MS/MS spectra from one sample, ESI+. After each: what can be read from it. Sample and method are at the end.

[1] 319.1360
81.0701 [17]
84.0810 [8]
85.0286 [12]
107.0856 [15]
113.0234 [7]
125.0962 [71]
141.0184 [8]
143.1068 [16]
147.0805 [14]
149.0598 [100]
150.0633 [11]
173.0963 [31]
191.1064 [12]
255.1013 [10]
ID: By mass alone: 113.0234 C5H5O3+, 107.0856 C8H11+, 85.0286 C4H5O2+, 84.0810 C5H10N+, 81.0701 C6H9+. Formula: undetermined. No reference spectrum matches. Eluted at 128 s.

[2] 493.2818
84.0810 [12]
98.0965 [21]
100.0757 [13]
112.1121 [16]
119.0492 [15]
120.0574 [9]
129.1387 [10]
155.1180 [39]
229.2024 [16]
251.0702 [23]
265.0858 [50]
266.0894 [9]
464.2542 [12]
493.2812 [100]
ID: [M+H]+ of C28H36N4O4; a weak lead is O=C1C2c3cc(ccc3OC2c2ccc(O)cc2)C2CC(O)=NCCCN1CCCCNCCCN2 or something close to it. Eluted at 128 s.
Assigned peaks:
493.2812 = precursor
464.2542 = C27H34N3O4+ loss of CH3N
265.0858 = C17H13O3+
251.0702 = C16H11O3+
229.2024 = C11H25N4O+
155.1180 = C8H15N2O+
129.1387 = C7H17N2+
120.0574 = C8H8O+•
119.0492 = C8H7O+
112.1121 = C7H14N+
100.0757 = C5H10NO+
98.0965 = C6H12N+
84.0810 = C5H10N+
Possible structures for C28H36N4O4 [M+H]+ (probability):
O=C1C2c3cc(ccc3OC2c2ccc(O)cc2)C2CC(O)=NCCCN1CCCCNCCCN2 (0.35)
O=C1CC2NCCCNCCCCN(CCCN1)C(=O)C=Cc1ccc(O)c(c1)Oc1ccc2cc1 (0.12)
O=C1CC2NCCCNCCCCN(CCCN1)C(=O)C1c3c(cccc32)OC1c1ccc(O)cc1 (0.11)
O=C1CC2NCCCCNCCCN(CCCN1)C(=O)C1c3cc2ccc3OC1c1ccc(O)cc1 (0.06)
other (0.36)

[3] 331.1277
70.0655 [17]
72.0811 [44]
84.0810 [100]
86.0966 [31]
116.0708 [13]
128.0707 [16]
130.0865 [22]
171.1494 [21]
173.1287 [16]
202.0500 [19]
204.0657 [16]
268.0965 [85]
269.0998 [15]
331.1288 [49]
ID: Ranked ion formulas (unconfirmed): C17H19N2O5+ (score 0.79, explains 90%). Top candidate: [M+H]+ of C17H18N2O5. Under C17H19N2O5+: assigned ions: 268.0965 C16H14NO3+, 204.0657 C11H10NO3+, 202.0500 C11H8NO3+, 130.0865 C6H12NO2+, 128.0707 C6H10NO2+, 116.0708 C5H10NO2+, 86.0966 C5H12N+, 84.0810 C5H10N+, 72.0811 C4H10N+, 70.0655 C4H8N+. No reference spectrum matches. Eluted at 129 s.

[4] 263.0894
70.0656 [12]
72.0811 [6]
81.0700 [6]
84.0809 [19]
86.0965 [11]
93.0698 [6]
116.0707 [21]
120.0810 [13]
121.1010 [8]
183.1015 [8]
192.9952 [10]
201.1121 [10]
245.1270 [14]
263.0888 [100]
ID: By mass alone: 121.1010 C9H13+, 120.0810 C8H10N+, 116.0707 C5H10NO2+, 93.0698 C7H9+, 86.0965 C5H12N+, 84.0809 C5H10N+, 81.0700 C6H9+, 72.0811 C4H10N+, 70.0656 C4H8N+. Formula: undetermined. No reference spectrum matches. Eluted at 129 s.

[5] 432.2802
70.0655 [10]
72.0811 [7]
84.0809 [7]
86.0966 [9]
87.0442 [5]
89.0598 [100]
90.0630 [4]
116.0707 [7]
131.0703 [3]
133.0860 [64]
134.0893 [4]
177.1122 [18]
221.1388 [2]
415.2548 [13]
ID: Likely Nonaethylene glycol, OCCOCCOCCOCCOCCOCCOCCOCCOCCO (C18H38O10, [M+NH4]+). Class: Organooxygen compounds. Eluted at 130 s.
Assigned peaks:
415.2548 = C18H39O10+ loss of NH3
177.1122 = C8H17O4+
133.0860 = C6H13O3+
89.0598 = C4H9O2+
87.0442 = C4H7O2+
Possible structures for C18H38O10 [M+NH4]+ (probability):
Nonaethylene glycol, OCCOCCOCCOCCOCCOCCOCCOCCOCCO (0.86)
other (0.14)

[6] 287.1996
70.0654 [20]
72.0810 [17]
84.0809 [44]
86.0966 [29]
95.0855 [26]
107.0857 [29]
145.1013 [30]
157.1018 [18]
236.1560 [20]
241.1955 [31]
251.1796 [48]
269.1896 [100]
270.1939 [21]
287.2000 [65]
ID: Losses from the precursor: H2O to 269.1896, 2 H2O to 251.1796, CH2O2 to 241.1955. By mass alone: 157.1018 C12H13+, 145.1013 C11H13+, 107.0857 C8H11+, 95.0855 C7H11+, 86.0966 C5H12N+, 84.0809 C5H10N+, 72.0810 C4H10N+, 70.0654 C4H8N+. Formula: undetermined. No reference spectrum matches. Eluted at 130 s.

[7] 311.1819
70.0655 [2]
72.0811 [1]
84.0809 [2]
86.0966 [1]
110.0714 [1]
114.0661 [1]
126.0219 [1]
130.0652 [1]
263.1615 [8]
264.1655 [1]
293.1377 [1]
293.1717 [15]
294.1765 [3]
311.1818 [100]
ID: Losses from the precursor: H2O to 293.1717. Ranked ion formulas (unconfirmed): C12H27N2O7+ (score 0.71, explains 84%). Top candidate: [M+H]+ of C12H26N2O7. Under C12H27N2O7+: fragments: 293.1717 C12H25N2O6+, 263.1615 C11H23N2O5+, 130.0652 C9H8N+, 86.0966 C5H12N+, 84.0809 C5H10N+, 72.0811 C4H10N+, 70.0655 C4H8N+. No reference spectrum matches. Eluted at 131 s.

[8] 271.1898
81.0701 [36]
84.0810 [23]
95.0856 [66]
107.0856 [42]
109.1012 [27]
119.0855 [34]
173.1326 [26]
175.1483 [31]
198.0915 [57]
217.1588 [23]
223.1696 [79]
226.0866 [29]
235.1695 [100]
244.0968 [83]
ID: Losses from the precursor: 2 H2O to 235.1695, 3 H2O to 217.1588. By mass alone: 109.1012 C8H13+, 107.0856 C8H11+, 95.0856 C7H11+, 84.0810 C5H10N+, 81.0701 C6H9+. Formula: undetermined. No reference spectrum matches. Eluted at 131 s.

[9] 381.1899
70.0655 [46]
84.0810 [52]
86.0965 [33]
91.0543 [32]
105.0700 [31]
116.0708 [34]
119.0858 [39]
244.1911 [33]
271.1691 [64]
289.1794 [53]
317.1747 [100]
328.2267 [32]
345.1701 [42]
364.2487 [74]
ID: Losses from the precursor: 2 H2O to 345.1701, CH2O2 + H2O to 317.1747. By mass alone: 119.0858 C9H11+, 116.0708 C5H10NO2+, 105.0700 C8H9+, 91.0543 C7H7+, 86.0965 C5H12N+, 84.0810 C5H10N+, 70.0655 C4H8N+. Formula: undetermined. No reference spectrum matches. Eluted at 132 s.

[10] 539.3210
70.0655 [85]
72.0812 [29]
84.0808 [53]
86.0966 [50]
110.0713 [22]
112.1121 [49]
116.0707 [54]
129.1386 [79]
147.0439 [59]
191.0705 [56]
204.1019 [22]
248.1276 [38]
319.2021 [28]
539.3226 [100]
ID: Likely formula C30H42N4O5 ([M+H]+, ion C30H43N4O5+). Eluted at 132 s.
Assigned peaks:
539.3226 = precursor
319.2021 = C18H27N2O3+
248.1276 = C14H18NO3+
204.1019 = C12H14NO2+
191.0705 = C11H11O3+
147.0439 = C9H7O2+
129.1386 = C7H17N2+
116.0707 = C5H10NO2+
112.1121 = C7H14N+
110.0713 = C5H8N3+
86.0966 = C5H12N+
84.0808 = C5H10N+
72.0812 = C4H10N+
70.0655 = C4H8N+

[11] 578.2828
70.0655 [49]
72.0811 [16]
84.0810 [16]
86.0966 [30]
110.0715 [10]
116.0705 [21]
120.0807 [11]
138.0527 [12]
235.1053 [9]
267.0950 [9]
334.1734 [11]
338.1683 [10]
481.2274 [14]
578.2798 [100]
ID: Likely formula C25H41N5O9 ([M+Na]+, ion C25H41N5NaO9+). This scan alone may not settle the call. Eluted at 132 s.
Assigned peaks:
578.2798 = precursor
138.0527 = C5H9NNaO2+
120.0807 = C8H10N+
116.0705 = C5H10NO2+
110.0715 = C5H8N3+
86.0966 = C5H12N+
84.0810 = C5H10N+
72.0811 = C4H10N+
70.0655 = C4H8N+

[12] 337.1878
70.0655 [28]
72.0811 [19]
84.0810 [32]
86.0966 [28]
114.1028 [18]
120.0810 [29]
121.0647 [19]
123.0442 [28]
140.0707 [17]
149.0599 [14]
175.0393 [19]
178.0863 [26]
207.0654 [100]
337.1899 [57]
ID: [M+H]+ of C16H24N4O4; probably Sinapoylagmatine, COc1cc(C=CC(=O)NCCCCN=C(N)N)cc(OC)c1O or a near isomer. Eluted at 133 s.
Assigned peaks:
337.1899 = precursor
207.0654 = C11H11O4+
178.0863 = C10H12NO2+
175.0393 = C10H7O3+
149.0599 = C9H9O2+
140.0707 = C7H10NO2+
123.0442 = C7H7O2+
121.0647 = C8H9O+
120.0810 = C8H10N+
114.1028 = C5H12N3+
86.0966 = C5H12N+
84.0810 = C5H10N+
72.0811 = C4H10N+
70.0655 = C4H8N+
Possible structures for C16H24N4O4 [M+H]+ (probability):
Sinapoylagmatine, COc1cc(C=CC(=O)NCCCCN=C(N)N)cc(OC)c1O (0.20)
other (0.80)

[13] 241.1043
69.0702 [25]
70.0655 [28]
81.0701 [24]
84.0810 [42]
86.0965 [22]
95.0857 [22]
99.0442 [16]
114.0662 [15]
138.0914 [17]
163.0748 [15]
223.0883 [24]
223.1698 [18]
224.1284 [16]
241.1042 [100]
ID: By mass alone: 95.0857 C7H11+, 86.0965 C5H12N+, 84.0810 C5H10N+, 81.0701 C6H9+, 69.0702 C5H9+. Formula: undetermined. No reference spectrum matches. Eluted at 133 s.

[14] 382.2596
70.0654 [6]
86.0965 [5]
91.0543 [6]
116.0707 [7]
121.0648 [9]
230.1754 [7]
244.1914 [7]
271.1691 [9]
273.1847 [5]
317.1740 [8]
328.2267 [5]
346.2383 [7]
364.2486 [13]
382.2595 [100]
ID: Likely formula C21H35NO5 ([M+H]+, ion C21H36NO5+). This scan alone may not settle the call. Eluted at 133 s.
Assigned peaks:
382.2595 = precursor
364.2486 = C21H34NO4+ loss of H2O
346.2383 = C21H32NO3+ loss of 2 H2O
328.2267 = C21H30NO2+ loss of 3 H2O
273.1847 = C18H25O2+
271.1691 = C18H23O2+
244.1914 = C13H26NO3+
230.1754 = C12H24NO3+
121.0648 = C8H9O+
116.0707 = C5H10NO2+
91.0543 = C7H7+
86.0965 = C5H12N+
70.0654 = C4H8N+

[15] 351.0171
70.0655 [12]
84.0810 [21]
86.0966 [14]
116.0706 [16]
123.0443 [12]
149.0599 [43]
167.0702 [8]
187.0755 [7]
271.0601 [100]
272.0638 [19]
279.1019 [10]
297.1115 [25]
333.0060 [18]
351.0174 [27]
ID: Losses from the precursor: H2O to 333.0060, SO3 to 271.0601. By mass alone: 116.0706 C5H10NO2+, 86.0966 C5H12N+, 84.0810 C5H10N+, 70.0655 C4H8N+. Formula: undetermined. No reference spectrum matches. Eluted at 134 s.

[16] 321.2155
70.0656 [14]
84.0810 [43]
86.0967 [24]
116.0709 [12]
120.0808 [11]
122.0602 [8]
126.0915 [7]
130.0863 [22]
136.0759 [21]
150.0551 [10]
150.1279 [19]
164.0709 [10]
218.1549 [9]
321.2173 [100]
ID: Best ion formula, uncertain: C18H29N2O3+. Eluted at 134 s.
Assigned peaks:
321.2173 = precursor
218.1549 = C14H20NO+
164.0709 = C9H10NO2+
150.1279 = C10H16N+
150.0551 = C8H8NO2+
136.0759 = C8H10NO+
130.0863 = C6H12NO2+
126.0915 = C7H12NO+
122.0602 = C7H8NO+
120.0808 = C8H10N+
116.0709 = C5H10NO2+
86.0967 = C5H12N+
84.0810 = C5H10N+
70.0656 = C4H8N+

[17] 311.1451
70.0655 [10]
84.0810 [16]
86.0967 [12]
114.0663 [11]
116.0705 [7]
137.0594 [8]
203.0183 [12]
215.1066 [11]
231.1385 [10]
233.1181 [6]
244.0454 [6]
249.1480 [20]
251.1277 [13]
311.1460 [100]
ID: By mass alone: 116.0705 C5H10NO2+, 86.0967 C5H12N+, 84.0810 C5H10N+, 70.0655 C4H8N+. Formula: undetermined. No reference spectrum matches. Eluted at 134 s.

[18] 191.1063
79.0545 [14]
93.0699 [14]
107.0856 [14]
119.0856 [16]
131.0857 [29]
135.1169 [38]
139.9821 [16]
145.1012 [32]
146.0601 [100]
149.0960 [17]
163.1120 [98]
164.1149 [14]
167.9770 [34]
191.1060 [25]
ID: Composition C12H15O2+; not identified further. Eluted at 135 s.
Assigned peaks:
191.1060 = precursor
163.1120 = C11H15O+ loss of CO
149.0960 = C10H13O+ loss of C2H2O
145.1012 = C11H13+ loss of CH2O2
135.1169 = C10H15+ loss of C2O2
131.0857 = C10H11+ loss of C2H4O2
119.0856 = C9H11+ loss of C3H4O2
107.0856 = C8H11+ loss of C4H4O2
93.0699 = C7H9+ loss of C5H6O2
79.0545 = C6H7+
Possible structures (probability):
Ligustilide, CCCC=C1OC(=O)C2=C1CCC=C2 as [M+H]+ (0.18)
2,9-dimethyldeca-2,4,6,8-tetraenedial, CC(C=O)=CC=CC=CC=C(C)C=O as [M+H]+ (0.04)
O=C1CC2CCC(=O)C2CC=CCCO1 as [M+H-H2O]+ (0.03)
other (0.75)

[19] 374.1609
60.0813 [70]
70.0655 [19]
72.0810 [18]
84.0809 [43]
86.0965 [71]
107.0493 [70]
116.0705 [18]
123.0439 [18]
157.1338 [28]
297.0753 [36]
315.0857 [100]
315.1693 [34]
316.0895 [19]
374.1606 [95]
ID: Best ion formula, uncertain: C20H24NO6+. This scan alone may not settle the call. Eluted at 135 s.
Assigned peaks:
374.1606 = precursor
315.0857 = C17H15O6+ loss of C3H9N
297.0753 = C17H13O5+ loss of C3H11NO
123.0439 = C7H7O2+
116.0705 = C5H10NO2+
107.0493 = C7H7O+
86.0965 = C5H12N+
84.0809 = C5H10N+
72.0810 = C4H10N+
70.0655 = C4H8N+
60.0813 = C3H10N+

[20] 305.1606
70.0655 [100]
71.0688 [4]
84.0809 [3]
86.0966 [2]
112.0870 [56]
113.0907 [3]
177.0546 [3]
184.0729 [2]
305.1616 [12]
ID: Best ion formula, uncertain: C15H21N4O3+. Eluted at 136 s.
Assigned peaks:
305.1616 = precursor
112.0870 = C5H10N3+
70.0655 = C4H8N+
Possible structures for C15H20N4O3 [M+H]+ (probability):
COc1cc(C=CC(=O)NC2CCCN2C(=N)N)ccc1O (in silico) (0.13)
other (0.87)

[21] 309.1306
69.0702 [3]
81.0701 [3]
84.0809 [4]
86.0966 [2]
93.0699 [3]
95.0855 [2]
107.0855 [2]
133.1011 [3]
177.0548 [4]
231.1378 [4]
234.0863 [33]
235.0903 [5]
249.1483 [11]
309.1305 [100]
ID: By mass alone: 133.1011 C10H13+, 107.0855 C8H11+, 95.0855 C7H11+, 93.0699 C7H9+, 86.0966 C5H12N+, 84.0809 C5H10N+, 81.0701 C6H9+, 69.0702 C5H9+. Formula: undetermined. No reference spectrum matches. Eluted at 136 s.

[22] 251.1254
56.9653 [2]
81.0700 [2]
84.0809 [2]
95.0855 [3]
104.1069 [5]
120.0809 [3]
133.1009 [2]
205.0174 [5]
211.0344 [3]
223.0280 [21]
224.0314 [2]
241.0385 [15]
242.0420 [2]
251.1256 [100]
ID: By mass alone: 120.0809 C8H10N+, 104.1069 C5H14NO+, 95.0855 C7H11+, 84.0809 C5H10N+, 81.0700 C6H9+. Formula: undetermined. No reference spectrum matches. Eluted at 136 s.

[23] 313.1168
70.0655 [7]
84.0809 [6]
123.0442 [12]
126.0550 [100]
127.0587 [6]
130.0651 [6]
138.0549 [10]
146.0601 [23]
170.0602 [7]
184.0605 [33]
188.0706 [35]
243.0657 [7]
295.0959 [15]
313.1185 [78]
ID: Tentatively Calipyridone C, Cc1cc(O)cc(=O)n1C(Cc1c[nH]c2ccccc12)C(=O)O (C17H16N2O4, [M+H]+). Eluted at 136 s.
Assigned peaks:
313.1185 = precursor
243.0657 = C14H11O4+ loss of C3H6N2
188.0706 = C11H10NO2+
184.0605 = C8H10NO4+
170.0602 = C11H8NO+
146.0601 = C9H8NO+
138.0549 = C7H8NO2+
130.0651 = C9H8N+
126.0550 = C6H8NO2+
123.0442 = C7H7O2+
84.0809 = C5H10N+
70.0655 = C4H8N+
Possible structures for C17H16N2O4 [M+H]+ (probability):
Calipyridone C, Cc1cc(O)cc(=O)n1C(Cc1c[nH]c2ccccc12)C(=O)O (0.50)
2-(2,6-dihydroxyanilino)-3-(1H-indol-3-yl)propanoic acid, O=C(O)C(Cc1c[nH]c2ccccc12)Nc1c(O)cccc1O (0.03)
other (0.47)

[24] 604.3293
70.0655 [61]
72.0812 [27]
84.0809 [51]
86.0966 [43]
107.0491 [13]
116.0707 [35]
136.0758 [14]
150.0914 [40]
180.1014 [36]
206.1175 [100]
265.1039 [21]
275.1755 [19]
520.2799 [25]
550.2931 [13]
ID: By mass alone: 116.0707 C5H10NO2+, 86.0966 C5H12N+, 84.0809 C5H10N+, 72.0812 C4H10N+, 70.0655 C4H8N+. Formula: undetermined. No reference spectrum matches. Eluted at 137 s.

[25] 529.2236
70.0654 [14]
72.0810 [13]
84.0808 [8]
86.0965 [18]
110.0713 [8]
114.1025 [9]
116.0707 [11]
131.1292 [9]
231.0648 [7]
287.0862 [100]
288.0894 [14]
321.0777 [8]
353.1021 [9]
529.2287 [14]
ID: By mass alone: 131.1292 C5H15N4+, 116.0707 C5H10NO2+, 86.0965 C5H12N+, 84.0808 C5H10N+, 72.0810 C4H10N+, 70.0654 C4H8N+. Formula: undetermined. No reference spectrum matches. Eluted at 137 s.

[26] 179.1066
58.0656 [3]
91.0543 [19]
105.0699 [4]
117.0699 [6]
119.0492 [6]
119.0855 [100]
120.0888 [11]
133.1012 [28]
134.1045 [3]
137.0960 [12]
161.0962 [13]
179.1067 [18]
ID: Likely formula C11H14O2 ([M+H]+, ion C11H15O2+). Eluted at 138 s.
Assigned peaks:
179.1067 = precursor
161.0962 = C11H13O+ loss of H2O
137.0960 = C9H13O+ loss of C2H2O
133.1012 = C10H13+ loss of CH2O2
119.0855 = C9H11+ loss of C2H4O2
119.0492 = C8H7O+ loss of C3H8O
117.0699 = C9H9+ loss of C2H6O2
105.0699 = C8H9+ loss of C3H6O2
91.0543 = C7H7+ loss of C4H8O2

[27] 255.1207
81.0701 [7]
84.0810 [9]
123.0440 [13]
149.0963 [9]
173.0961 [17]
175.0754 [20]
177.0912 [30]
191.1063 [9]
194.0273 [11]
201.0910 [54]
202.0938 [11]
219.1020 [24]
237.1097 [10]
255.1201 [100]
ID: Losses from the precursor: H2O to 237.1097. By mass alone: 84.0810 C5H10N+, 81.0701 C6H9+. Formula: undetermined. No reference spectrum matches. Eluted at 140 s.

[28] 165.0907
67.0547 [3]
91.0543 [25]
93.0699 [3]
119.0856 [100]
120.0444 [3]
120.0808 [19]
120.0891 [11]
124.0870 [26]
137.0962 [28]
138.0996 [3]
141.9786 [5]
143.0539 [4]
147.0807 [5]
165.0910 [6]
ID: Losses from the precursor: CO to 137.0962, CH2O2 to 119.0856. Ranked ion formulas (unconfirmed): C10H13O2+ (score 0.90, explains 51%). Under C10H13O2+: fragments: 147.0807 C10H11O+, 137.0962 C9H13O+, 119.0856 C9H11+, 91.0543 C7H7+. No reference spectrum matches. Eluted at 140 s.

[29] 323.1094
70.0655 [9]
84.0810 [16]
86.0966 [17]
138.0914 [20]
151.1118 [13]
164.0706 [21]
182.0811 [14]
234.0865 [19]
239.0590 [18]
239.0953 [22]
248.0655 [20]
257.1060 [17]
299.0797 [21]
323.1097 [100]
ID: By mass alone: 86.0966 C5H12N+, 84.0810 C5H10N+, 70.0655 C4H8N+. Formula: undetermined. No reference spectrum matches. Eluted at 140 s.

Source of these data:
Organism: Mus musculus
Mass spectrometer: Q Exactive
Study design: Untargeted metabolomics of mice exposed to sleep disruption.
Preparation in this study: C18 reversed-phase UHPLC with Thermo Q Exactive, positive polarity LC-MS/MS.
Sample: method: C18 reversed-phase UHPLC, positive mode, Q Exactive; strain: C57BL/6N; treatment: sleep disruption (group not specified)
Title: ONR MouseStudy
